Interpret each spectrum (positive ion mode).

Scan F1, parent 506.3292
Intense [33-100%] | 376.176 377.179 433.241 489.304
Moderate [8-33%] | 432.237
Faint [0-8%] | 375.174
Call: Losses from the precursor: NH3 to 489.304. Candidate ion formulas, none certain: C29H48NO4S+ (score 0.58, explains 55%); C23H49NNaO9+ (score 0.30, explains 55%). If C29H48NO4S+: main product ions: 489.304 C29H45O4S+, 433.241 C25H37O4S+, 377.179 C21H29O4S+. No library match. RT 5.9 min.

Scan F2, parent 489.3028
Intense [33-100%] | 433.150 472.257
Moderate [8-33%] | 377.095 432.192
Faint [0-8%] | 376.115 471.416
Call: Ion formula probably C29H44O4P+. What was isolated is the M+2 isotope of that ion. RT 6.1 min.

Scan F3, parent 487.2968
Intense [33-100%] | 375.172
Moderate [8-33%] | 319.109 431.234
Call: [M+H]+ of C29H43O4P; best candidate, uncertain: CC(C)(C)c1cc2c(c(C(C)(C)C)c1)OP(=O)(O)Oc1c(cc(C(C)(C)C)cc1C(C)(C)C)C2. Likely class: Organic phosphoric acids and derivatives. RT 6.0 min.
Chance of each structure for C29H43O4P [M+H]+: CC(C)(C)c1cc2c(c(C(C)(C)C)c1)OP(=O)(O)Oc1c(cc(C(C)(C)C)cc1C(C)(C)C)C2 (53%); CC(C)(C)c1ccc2c(C(C)(C)C)c1Cc1c(C(C)(C)C)ccc(c1C(C)(C)C)OP(=O)(O)O2 (4%); COP1(=O)Oc2c(cc(C(C)(C)C)cc2C(C)(C)C)-c2cc(C(C)(C)C)cc(C(C)(C)C)c2O1 (4%); CC(C)(C)c1cc2c(c(C(C)(C)C)c1)Cc1c(cc(C(C)(C)C)cc1C(C)(C)C)OP(=O)(O)O2 (4%); other (35%)
Assigned peaks: 431.234 = C25H36O4P+; 375.172 = C21H28O4P+; 319.109 = C17H20O4P+

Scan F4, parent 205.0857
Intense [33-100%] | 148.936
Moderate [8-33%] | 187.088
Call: Ion formula probably C12H13O3+. A better scan would help confirm this. Some main peaks are unassigned, so the spectrum may be mixed. RT 6.2 min.

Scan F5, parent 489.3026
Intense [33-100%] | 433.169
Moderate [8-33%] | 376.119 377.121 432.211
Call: Ion formula probably C29H44O4P+. What was isolated is the M+2 isotope of that ion. RT 5.6 min.

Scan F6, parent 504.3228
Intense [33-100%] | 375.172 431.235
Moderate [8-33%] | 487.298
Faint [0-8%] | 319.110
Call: Ion formula probably C29H47NO4P+. RT 5.4 min.
Chance of each structure for C29H43O4P [M+NH4]+: CC(C)(C)c1cc2c(c(C(C)(C)C)c1)OP(=O)(O)Oc1c(cc(C(C)(C)C)cc1C(C)(C)C)C2 (47%); other (53%)
Assigned peaks: 487.298 = C29H44O4P+; 431.235 = C25H36O4P+; 375.172 = C21H28O4P+; 319.110 = C17H20O4P+

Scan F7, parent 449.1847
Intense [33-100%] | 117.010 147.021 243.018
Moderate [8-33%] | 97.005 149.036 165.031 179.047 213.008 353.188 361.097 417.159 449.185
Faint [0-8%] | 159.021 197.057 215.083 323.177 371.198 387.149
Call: Ion formula probably C20H35O7P2+. RT 6.3 min.
Assigned peaks: 449.185 = C20H35O7P2+ (precursor); 417.159 = C19H31O6P2+; 387.149 = C18H29O5P2+; 361.097 = C15H23O6P2+; 353.188 = C19H30O4P+; 323.177 = C18H28O3P+; 243.018 = C6H13O6P2+; 215.083 = C10H16O3P+; 213.008 = C5H11O5P2+; 179.047 = C6H12O4P+; 165.031 = C5H10O4P+; 159.021 = C6H8O3P+; 149.036 = C5H10O3P+; 147.021 = C5H8O3P+; 97.005 = CH6O3P+

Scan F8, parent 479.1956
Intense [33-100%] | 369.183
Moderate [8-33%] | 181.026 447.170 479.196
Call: Losses from the precursor: CH4O to 447.170. Candidate ion formulas, none certain: C21H37O8P2+ (score 0.13, explains 100%). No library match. RT 5.3 min.

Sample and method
Species: Homo sapiens
Acquired on: LTQ Velos ETD
Material: blood plasma
Clinical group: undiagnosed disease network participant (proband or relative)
Method: LC-MS/MS lipidomics positive mode
Data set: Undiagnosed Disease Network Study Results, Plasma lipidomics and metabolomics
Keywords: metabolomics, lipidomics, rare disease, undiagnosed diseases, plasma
